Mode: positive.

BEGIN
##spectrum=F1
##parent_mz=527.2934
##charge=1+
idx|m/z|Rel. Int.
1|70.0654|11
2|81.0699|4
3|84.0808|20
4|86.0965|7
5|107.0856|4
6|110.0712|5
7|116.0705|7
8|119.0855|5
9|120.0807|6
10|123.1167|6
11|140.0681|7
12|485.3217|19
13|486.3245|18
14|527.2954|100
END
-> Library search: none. No formula scored well. Fragments with one fitting formula: 120.0807 C8H10N+, 116.0705 C5H10NO2+, 86.0965 C5H12N+, 84.0808 C5H10N+, 70.0654 C4H8N+. Possible markers: 120.0807 (phenylalanine immonium), 86.0965 (leucine or isoleucine immonium), 84.0808 (lysine or pipecolate immonium). Elutes at 204 s.

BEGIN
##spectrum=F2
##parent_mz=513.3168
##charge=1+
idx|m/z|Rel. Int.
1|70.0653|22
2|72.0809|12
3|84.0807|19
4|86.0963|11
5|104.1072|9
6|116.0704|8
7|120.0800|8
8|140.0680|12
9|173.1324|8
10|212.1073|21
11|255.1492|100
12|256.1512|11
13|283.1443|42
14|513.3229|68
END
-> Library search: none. No formula scored well. Fragments with one fitting formula: 104.1072 C5H14NO+, 86.0963 C5H12N+, 84.0807 C5H10N+, 72.0809 C4H10N+, 70.0653 C4H8N+. Possible markers: 84.0807 (lysine or pipecolate immonium), 70.0653 (proline immonium). Elutes at 205 s.

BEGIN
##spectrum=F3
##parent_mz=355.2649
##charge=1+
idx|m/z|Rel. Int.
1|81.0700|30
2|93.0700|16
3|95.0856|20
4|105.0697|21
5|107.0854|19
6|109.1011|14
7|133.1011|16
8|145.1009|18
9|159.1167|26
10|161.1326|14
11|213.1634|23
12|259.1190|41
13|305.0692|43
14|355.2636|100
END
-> Peaks explained: 213.1634 C16H21+, 159.1167 C12H15+, 107.0854 C8H11+, 105.0697 C8H9+, 95.0856 C7H11+, 81.0700 C6H9+. Ion formula probably C24H35O2+. Elutes at 209 s.

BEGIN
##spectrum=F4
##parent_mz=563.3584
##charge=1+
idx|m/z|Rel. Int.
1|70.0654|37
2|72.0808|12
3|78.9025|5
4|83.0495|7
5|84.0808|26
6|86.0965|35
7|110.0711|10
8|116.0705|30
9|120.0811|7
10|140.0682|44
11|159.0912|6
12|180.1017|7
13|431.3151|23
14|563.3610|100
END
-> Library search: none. No formula scored well. Mass differences fit C5H8O4 to 431.3151. Fragments with one fitting formula: 116.0705 C5H10NO2+, 86.0965 C5H12N+, 84.0808 C5H10N+, 72.0808 C4H10N+, 70.0654 C4H8N+. Possible markers: 86.0965 (leucine or isoleucine immonium), 84.0808 (lysine or pipecolate immonium), 70.0654 (proline immonium). Elutes at 201 s.

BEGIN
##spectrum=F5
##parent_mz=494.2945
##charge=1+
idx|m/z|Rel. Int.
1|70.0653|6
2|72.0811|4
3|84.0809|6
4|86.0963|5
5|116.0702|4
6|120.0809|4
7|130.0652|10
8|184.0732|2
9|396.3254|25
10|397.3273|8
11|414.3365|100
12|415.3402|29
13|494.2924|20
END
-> Likely formula C27H43NO5S ([M+H]+, ion C27H44NO5S+). This scan alone may not settle the call. Elutes at 201 s.

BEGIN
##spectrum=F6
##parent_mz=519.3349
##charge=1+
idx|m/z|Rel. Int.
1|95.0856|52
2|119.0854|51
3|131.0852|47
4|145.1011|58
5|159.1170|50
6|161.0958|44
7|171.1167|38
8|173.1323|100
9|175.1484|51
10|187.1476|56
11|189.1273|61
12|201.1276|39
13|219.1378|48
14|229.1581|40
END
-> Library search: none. No formula scored well. Fragments with one fitting formula: 173.1323 C13H17+, 159.1170 C12H15+, 145.1011 C11H13+, 119.0854 C9H11+, 95.0856 C7H11+. Elutes at 208 s.

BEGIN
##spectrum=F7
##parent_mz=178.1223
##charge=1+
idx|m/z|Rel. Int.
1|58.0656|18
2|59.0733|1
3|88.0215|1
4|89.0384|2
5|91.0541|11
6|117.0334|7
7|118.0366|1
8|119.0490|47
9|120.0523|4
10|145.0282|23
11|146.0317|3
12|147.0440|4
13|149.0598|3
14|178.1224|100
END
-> Likely formula C11H16NO ([M]+, ion C11H16NO+). This scan alone may not settle the call. Elutes at 202 s.
Structure candidates for C11H16NO [M]+, most likely first: (3-formylphenyl)methyl-trimethylazanium, C[N+](C)(C)Cc1cccc(C=O)c1: 0.23; trimethyl(phenacyl)azanium, C[N+](C)(C)CC(=O)c1ccccc1: 0.13; (2-formylphenyl)methyl-trimethylazanium, C[N+](C)(C)Cc1ccccc1C=O: 0.08; (4-formylphenyl)methyl-trimethylazanium, C[N+](C)(C)Cc1ccc(C=O)cc1: 0.03; something else: 0.53

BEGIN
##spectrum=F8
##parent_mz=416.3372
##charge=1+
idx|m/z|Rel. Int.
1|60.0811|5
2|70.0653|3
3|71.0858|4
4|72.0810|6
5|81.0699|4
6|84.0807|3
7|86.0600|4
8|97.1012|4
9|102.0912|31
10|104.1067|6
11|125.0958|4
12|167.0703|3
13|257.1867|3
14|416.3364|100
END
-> Fragment formulas: 104.1067 C5H14NO+, 102.0912 C5H12NO+, 97.1012 C7H13+, 86.0600 C4H8NO+, 72.0810 C4H10N+, 60.0811 C3H10N+. Ion formula probably C23H46NO5+. Elutes at 205 s.

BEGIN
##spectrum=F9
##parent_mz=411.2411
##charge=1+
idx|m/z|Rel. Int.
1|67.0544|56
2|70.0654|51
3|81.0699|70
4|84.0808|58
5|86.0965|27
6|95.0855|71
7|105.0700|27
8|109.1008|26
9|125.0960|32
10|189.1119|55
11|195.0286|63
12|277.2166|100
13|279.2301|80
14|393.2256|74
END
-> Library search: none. No formula scored well. Fragments with one fitting formula: 95.0855 C7H11+, 84.0808 C5H10N+, 81.0699 C6H9+, 70.0654 C4H8N+, 67.0544 C5H7+. Possible markers: 84.0808 (lysine or pipecolate immonium), 70.0654 (proline immonium). Elutes at 201 s.

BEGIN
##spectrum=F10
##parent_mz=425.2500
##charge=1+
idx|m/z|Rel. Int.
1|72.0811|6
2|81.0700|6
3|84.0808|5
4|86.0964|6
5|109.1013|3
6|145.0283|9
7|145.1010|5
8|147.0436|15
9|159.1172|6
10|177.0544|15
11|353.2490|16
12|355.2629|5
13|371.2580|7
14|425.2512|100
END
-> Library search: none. No formula scored well. Fragments with one fitting formula: 159.1172 C12H15+, 145.1010 C11H13+, 86.0964 C5H12N+, 81.0700 C6H9+, 72.0811 C4H10N+. Possible markers: 86.0964 (leucine or isoleucine immonium). Elutes at 212 s.

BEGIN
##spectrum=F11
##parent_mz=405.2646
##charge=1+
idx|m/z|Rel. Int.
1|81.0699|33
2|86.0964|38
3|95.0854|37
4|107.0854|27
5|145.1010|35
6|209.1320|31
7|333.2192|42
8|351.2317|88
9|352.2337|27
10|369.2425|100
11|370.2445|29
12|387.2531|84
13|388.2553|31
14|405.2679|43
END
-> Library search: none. No formula scored well. Mass differences fit H2O to 387.2531, 2 H2O to 369.2425, 3 H2O to 351.2317. Fragments with one fitting formula: 145.1010 C11H13+, 107.0854 C8H11+, 95.0854 C7H11+, 86.0964 C5H12N+, 81.0699 C6H9+. Possible markers: 86.0964 (leucine or isoleucine immonium). Elutes at 206 s.

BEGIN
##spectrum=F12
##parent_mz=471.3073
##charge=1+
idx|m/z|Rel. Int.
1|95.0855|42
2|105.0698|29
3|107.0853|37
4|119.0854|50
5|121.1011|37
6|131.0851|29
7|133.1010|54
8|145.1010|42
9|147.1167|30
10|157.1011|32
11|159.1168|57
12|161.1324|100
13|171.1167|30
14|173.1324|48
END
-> Fragments: 173.1324 C13H17+, 161.1324 C12H17+, 159.1168 C12H15+, 133.1010 C10H13+, 119.0854 C9H11+, 95.0855 C7H11+. Likely formula C29H42O5 ([M+H]+, ion C29H43O5+). Elutes at 213 s.

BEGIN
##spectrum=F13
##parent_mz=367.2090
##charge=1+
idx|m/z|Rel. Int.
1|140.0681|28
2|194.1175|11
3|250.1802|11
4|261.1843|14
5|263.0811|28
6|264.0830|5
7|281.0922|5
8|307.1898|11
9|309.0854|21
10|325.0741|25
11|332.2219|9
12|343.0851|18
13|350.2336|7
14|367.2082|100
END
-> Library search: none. No formula scored well. Mass differences fit C2H4O2 to 307.1898. Elutes at 209 s.

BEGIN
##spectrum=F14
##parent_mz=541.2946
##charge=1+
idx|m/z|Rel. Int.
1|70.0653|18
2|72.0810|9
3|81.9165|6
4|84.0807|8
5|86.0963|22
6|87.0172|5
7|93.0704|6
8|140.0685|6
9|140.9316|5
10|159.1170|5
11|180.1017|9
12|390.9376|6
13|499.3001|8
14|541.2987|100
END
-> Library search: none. No formula scored well. Fragments with one fitting formula: 93.0704 C7H9+, 86.0963 C5H12N+, 84.0807 C5H10N+, 72.0810 C4H10N+, 70.0653 C4H8N+. Possible markers: 86.0963 (leucine or isoleucine immonium), 84.0807 (lysine or pipecolate immonium), 70.0653 (proline immonium). Elutes at 207 s.

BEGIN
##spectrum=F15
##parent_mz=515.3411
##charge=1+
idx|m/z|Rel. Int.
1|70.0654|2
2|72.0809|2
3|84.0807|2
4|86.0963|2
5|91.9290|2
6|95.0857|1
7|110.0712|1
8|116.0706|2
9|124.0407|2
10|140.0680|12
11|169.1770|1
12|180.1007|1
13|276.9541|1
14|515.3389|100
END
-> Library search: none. No formula scored well. Fragments with one fitting formula: 116.0706 C5H10NO2+, 86.0963 C5H12N+, 84.0807 C5H10N+, 72.0809 C4H10N+, 70.0654 C4H8N+. Possible markers: 86.0963 (leucine or isoleucine immonium), 84.0807 (lysine or pipecolate immonium), 70.0654 (proline immonium). Elutes at 209 s.

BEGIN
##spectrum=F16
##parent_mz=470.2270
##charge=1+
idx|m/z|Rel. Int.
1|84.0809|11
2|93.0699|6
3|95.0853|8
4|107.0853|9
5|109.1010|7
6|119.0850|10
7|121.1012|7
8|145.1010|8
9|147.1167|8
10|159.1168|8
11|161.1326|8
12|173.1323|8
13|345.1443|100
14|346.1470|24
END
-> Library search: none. Formula candidates: C25H32N3O6+ 0.19. Fragments with one fitting formula: 173.1323 C13H17+, 159.1168 C12H15+, 119.0850 C9H11+, 107.0853 C8H11+, 84.0809 C5H10N+. Elutes at 205 s.

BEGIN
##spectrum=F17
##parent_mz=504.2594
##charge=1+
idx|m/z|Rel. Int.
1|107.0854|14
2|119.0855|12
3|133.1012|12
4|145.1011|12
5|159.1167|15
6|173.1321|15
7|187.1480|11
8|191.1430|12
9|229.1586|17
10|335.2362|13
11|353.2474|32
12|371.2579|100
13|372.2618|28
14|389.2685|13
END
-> Peaks explained: 229.1586 C16H21O+, 173.1321 C13H17+, 159.1167 C12H15+, 107.0854 C8H11+. Ion formula C24H42NO8S+; adduct and structure open. Elutes at 212 s.

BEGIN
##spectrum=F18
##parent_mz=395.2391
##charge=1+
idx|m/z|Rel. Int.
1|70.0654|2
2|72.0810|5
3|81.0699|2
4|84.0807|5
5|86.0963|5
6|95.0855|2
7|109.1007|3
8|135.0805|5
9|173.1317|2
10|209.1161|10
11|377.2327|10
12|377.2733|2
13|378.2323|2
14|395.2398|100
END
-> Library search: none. No formula scored well. Fragments with one fitting formula: 109.1007 C8H13+, 95.0855 C7H11+, 86.0963 C5H12N+, 84.0807 C5H10N+, 72.0810 C4H10N+. Possible markers: 86.0963 (leucine or isoleucine immonium), 84.0807 (lysine or pipecolate immonium). Elutes at 206 s.

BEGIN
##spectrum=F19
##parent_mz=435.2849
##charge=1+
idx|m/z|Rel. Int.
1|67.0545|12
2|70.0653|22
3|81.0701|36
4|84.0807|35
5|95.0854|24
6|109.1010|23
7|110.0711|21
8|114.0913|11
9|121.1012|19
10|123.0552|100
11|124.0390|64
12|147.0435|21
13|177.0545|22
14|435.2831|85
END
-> Ion formula probably C24H39N2O5+. This scan alone may not settle the call. Elutes at 207 s.

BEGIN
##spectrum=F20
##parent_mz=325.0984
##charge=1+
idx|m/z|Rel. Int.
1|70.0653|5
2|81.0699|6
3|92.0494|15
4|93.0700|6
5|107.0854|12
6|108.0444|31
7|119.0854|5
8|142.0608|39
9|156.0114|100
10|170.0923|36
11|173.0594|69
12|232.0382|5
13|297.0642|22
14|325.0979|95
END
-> Likely formula C13H16N4O4S ([M+H]+, ion C13H17N4O4S+). This scan alone may not settle the call. Elutes at 210 s.

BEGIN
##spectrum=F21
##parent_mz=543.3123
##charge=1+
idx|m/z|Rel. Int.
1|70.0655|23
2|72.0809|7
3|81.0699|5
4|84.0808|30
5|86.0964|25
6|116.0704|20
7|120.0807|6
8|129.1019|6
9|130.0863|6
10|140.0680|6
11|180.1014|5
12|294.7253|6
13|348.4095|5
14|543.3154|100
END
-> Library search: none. No formula scored well. Fragments with one fitting formula: 116.0704 C5H10NO2+, 86.0964 C5H12N+, 84.0808 C5H10N+, 72.0809 C4H10N+, 70.0655 C4H8N+. Possible markers: 86.0964 (leucine or isoleucine immonium), 84.0808 (lysine or pipecolate immonium), 70.0655 (proline immonium). Elutes at 201 s.

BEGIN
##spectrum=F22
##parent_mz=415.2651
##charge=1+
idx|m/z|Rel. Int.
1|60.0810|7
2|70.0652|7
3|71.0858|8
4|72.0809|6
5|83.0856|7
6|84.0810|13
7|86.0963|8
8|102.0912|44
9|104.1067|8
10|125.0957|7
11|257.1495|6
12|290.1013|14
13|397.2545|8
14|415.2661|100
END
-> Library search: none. No formula scored well. Mass differences fit H2O to 397.2545. Fragments with one fitting formula: 104.1067 C5H14NO+, 86.0963 C5H12N+, 84.0810 C5H10N+, 71.0858 C5H11+, 70.0652 C4H8N+. Possible markers: 104.1067 (choline), 86.0963 (leucine or isoleucine immonium), 84.0810 (lysine or pipecolate immonium). Elutes at 202 s.

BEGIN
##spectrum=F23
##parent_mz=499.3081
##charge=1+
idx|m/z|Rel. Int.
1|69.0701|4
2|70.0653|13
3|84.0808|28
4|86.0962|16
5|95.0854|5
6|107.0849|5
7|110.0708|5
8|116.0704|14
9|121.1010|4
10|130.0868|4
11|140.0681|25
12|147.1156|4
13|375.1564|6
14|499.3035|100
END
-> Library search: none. No formula scored well. Fragments with one fitting formula: 116.0704 C5H10NO2+, 107.0849 C8H11+, 86.0962 C5H12N+, 84.0808 C5H10N+, 70.0653 C4H8N+. Possible markers: 86.0962 (leucine or isoleucine immonium), 84.0808 (lysine or pipecolate immonium), 70.0653 (proline immonium). Elutes at 204 s.

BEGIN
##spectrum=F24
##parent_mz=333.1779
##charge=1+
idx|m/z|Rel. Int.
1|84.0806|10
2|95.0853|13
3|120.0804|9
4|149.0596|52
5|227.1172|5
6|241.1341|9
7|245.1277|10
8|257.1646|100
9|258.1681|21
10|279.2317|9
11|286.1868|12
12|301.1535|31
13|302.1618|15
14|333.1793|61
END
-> Assigned ions: 301.1535 C17H21N2O3+, 257.1646 C16H21N2O+, 245.1277 C14H17N2O2+, 149.0596 C9H9O2+, 95.0853 C7H11+, 84.0806 C5H10N+. Ion formula probably C18H25N2O4+. Elutes at 200 s.

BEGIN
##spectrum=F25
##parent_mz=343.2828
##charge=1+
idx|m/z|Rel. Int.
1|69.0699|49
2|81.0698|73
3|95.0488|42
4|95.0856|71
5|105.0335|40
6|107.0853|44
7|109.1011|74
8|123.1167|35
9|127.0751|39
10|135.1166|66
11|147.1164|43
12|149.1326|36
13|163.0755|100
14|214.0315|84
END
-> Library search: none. No formula scored well. Fragments with one fitting formula: 135.1166 C10H15+, 109.1011 C8H13+, 95.0856 C7H11+, 81.0698 C6H9+, 69.0699 C5H9+. Elutes at 201 s.

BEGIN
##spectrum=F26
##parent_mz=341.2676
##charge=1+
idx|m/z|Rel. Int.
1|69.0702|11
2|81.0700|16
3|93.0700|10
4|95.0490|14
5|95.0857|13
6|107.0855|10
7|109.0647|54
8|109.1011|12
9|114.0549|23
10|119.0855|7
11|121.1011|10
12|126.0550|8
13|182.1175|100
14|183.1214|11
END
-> Peaks explained: 109.1011 C8H13+, 109.0647 C7H9O+, 95.0857 C7H11+, 95.0490 C6H7O+, 81.0700 C6H9+, 69.0702 C5H9+. Ion formula probably C20H37O4+. Some main peaks are unassigned, so the spectrum may be mixed. Elutes at 206 s.

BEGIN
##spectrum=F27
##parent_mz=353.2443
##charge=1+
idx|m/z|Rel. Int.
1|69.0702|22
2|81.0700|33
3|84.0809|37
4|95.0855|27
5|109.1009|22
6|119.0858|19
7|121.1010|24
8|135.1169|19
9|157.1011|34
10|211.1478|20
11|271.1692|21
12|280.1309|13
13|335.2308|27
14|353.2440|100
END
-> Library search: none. Formula candidates: C19H33N2O4+ 0.80. Top candidate: [M+H]+ of C19H32N2O4. Assuming C19H33N2O4+: main product ions: 157.1011 C12H13+, 84.0809 C5H10N+. Elutes at 203 s.

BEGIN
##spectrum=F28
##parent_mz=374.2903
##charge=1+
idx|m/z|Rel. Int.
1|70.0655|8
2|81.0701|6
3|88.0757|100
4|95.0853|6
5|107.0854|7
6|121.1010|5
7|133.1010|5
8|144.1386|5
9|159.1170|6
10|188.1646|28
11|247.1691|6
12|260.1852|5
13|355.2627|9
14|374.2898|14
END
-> Likely formula C20H39NO5 ([M+H]+, ion C20H40NO5+). This scan alone may not settle the call. Elutes at 203 s.

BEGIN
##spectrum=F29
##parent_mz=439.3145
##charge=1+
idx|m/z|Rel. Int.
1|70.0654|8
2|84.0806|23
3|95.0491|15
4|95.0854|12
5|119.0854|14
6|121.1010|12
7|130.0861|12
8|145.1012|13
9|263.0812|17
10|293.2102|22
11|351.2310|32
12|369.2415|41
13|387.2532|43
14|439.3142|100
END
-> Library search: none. No formula scored well. Fragments with one fitting formula: 145.1012 C11H13+, 121.1010 C9H13+, 119.0854 C9H11+, 95.0854 C7H11+, 84.0806 C5H10N+. Possible markers: 84.0806 (lysine or pipecolate immonium). Elutes at 205 s.

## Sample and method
Organism: Mus musculus
Acquired on: Q Exactive
Strain: C57BL/6N
Material: feces
Method: C18 UHPLC, Q Exactive, positive mode
Data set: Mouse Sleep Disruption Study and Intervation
